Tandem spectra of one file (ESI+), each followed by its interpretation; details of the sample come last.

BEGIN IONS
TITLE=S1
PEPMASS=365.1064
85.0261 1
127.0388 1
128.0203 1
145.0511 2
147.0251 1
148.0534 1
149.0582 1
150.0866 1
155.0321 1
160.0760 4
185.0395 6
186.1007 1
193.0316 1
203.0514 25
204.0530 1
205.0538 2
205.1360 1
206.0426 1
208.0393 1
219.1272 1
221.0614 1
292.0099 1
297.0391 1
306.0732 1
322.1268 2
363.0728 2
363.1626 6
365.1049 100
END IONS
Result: Mass differences fit C6H10O5 to 203.0514. Assigned ions: 203.0514 C6H12NaO6+, 149.0582 C9H9O2+, 85.0261 C2H6NaO2+. Ion C12H22NaO11+, likely [M+Na]+ of C12H22O11; structure open. tR 18 s.

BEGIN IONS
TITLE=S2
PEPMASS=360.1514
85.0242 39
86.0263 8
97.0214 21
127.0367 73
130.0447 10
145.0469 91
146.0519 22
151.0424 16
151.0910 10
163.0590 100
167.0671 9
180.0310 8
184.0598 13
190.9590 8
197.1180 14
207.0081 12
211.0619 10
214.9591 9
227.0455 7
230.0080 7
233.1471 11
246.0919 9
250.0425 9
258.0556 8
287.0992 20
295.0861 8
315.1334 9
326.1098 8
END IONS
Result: The ion is C12H26NO11+. Some main peaks are unassigned, so the spectrum may be mixed. tR 20 s.

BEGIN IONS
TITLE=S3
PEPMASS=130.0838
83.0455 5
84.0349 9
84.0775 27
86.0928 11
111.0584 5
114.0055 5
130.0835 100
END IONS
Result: Mass differences fit CO2 to 86.0928, CH2O2 to 84.0775. No formula scored well. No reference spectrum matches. tR 20 s.

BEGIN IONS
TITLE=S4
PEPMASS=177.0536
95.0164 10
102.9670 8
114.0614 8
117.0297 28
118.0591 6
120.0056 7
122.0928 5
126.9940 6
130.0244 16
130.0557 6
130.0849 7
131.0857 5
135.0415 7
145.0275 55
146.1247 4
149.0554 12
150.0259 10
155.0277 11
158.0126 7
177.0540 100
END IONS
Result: Mass differences fit CH4O to 145.0275, C2H2O to 135.0415. No formula scored well. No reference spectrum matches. tR 22 s.

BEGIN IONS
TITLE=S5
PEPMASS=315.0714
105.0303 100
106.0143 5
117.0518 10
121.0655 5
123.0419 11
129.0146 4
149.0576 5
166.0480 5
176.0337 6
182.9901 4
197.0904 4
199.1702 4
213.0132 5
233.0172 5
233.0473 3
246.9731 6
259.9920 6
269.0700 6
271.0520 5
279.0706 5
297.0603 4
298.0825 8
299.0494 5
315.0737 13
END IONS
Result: Tentative composition C13H15O9+. This ion alone may not settle the call. Some main peaks are unassigned, so the spectrum may be mixed. tR 31 s.

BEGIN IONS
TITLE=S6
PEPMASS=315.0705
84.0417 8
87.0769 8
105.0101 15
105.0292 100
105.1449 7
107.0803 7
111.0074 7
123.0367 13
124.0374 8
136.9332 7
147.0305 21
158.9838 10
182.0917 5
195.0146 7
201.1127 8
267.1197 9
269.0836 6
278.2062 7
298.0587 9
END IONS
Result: Low-mass fragments fit 111.0074 C5H3O3+, 107.0803 C3H11N2O2+. No formula scored well. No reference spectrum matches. tR 32 s.

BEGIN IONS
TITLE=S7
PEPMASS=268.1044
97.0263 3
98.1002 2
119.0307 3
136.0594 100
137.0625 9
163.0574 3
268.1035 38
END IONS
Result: Likely Adenosine, Nc1ncnc2c1ncn2C1OC(CO)C(O)C1O (C10H13N5O4, [M+H]+). tR 35 s.
Structure candidates for C10H13N5O4 [M+H]+, most likely first: Adenosine, Nc1ncnc2c1ncn2C1OC(CO)C(O)C1O: 0.89; not listed: 0.11

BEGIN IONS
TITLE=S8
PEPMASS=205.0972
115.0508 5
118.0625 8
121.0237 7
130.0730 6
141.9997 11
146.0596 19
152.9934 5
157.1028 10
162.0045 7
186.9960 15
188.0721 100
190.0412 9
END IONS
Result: Ion C11H13N2O2+, likely [M+H]+ of C11H12N2O2; structure open. tR 35 s.

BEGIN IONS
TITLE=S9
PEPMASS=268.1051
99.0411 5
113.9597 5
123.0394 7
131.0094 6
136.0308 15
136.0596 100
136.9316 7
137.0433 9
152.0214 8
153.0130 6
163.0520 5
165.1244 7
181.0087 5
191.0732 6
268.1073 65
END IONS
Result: No formula scored well. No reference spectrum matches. tR 36 s.

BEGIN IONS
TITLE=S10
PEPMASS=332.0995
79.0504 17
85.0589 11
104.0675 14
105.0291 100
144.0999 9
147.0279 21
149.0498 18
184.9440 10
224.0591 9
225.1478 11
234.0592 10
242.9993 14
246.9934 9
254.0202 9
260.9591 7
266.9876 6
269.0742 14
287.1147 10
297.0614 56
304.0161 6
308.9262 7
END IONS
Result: Mass differences fit H2O + NH3 to 297.0614. Tentative composition C13H18NO9+. A better scan would help confirm this. Some main peaks are unassigned, so the spectrum may be mixed. tR 41 s.

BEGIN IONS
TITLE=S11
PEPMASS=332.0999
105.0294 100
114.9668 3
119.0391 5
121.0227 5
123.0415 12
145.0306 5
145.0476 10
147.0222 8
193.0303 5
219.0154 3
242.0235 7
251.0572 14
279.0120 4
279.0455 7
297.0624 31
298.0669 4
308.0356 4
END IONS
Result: Tentative composition C13H18NO9+. A better scan would help confirm this. Some main peaks are unassigned, so the spectrum may be mixed. tR 43 s.

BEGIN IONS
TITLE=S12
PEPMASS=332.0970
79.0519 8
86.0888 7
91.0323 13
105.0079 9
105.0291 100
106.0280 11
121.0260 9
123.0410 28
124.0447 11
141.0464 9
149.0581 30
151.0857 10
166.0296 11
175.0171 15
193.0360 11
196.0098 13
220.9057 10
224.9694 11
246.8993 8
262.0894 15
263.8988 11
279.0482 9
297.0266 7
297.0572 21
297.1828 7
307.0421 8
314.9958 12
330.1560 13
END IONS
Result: Mass differences fit H2O + NH3 to 297.0572. Tentative composition C13H18NO9+. A better scan would help confirm this. Some main peaks are unassigned, so the spectrum may be mixed. tR 46 s.

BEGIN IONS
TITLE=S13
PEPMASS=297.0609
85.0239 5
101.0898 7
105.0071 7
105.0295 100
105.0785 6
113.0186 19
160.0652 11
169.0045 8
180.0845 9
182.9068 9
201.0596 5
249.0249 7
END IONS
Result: Tentative composition C13H13O8+. A better scan would help confirm this. Some main peaks are unassigned, so the spectrum may be mixed. tR 46 s.

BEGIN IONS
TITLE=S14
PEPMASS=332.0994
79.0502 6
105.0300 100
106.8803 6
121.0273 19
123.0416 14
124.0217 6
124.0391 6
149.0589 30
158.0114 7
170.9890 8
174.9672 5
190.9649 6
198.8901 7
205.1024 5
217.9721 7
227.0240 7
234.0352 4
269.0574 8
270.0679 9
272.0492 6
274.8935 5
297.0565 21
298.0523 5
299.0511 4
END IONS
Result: The ion is C13H18NO9+. A better scan would help confirm this. Some main peaks are unassigned, so the spectrum may be mixed. tR 47 s.

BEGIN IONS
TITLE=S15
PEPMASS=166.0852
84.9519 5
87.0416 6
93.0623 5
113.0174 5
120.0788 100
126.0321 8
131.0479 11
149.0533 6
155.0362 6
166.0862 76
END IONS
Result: Mass differences fit H2O + NH3 to 131.0479, CH2O2 to 120.0788. No formula scored well. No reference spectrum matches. tR 48 s.

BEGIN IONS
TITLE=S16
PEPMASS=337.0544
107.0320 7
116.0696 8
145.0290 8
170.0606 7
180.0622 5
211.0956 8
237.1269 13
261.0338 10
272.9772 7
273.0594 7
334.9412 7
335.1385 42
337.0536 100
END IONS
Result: Tentative composition C13H14NaO9+. This ion alone may not settle the call. tR 53 s.

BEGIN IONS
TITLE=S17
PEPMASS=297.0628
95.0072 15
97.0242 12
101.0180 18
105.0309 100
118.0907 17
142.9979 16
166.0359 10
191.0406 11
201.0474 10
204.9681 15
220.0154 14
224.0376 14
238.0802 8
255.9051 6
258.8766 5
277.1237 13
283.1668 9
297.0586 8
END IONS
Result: Tentative composition C13H13O8+. A better scan would help confirm this. Some main peaks are unassigned, so the spectrum may be mixed. tR 54 s.

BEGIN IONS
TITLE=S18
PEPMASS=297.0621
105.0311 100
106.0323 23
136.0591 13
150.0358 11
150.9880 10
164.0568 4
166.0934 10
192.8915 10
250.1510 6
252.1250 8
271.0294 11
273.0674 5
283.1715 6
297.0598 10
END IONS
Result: Tentative composition C13H13O8+. A better scan would help confirm this. Some main peaks are unassigned, so the spectrum may be mixed. tR 56 s.

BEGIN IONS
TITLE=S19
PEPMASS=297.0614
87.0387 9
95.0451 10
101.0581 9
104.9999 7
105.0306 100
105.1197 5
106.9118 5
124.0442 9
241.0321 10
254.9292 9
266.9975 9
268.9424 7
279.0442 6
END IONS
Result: Tentative composition C13H13O8+. A better scan would help confirm this. Some main peaks are unassigned, so the spectrum may be mixed. tR 59 s.

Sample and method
Source: Citrus sinensis
MS platform: maXis 4G
Extract: ethanol (100%)
Material: leaf
Study: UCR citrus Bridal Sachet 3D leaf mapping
Keywords: citrus, orange, HLB, greening, leaf
MassIVE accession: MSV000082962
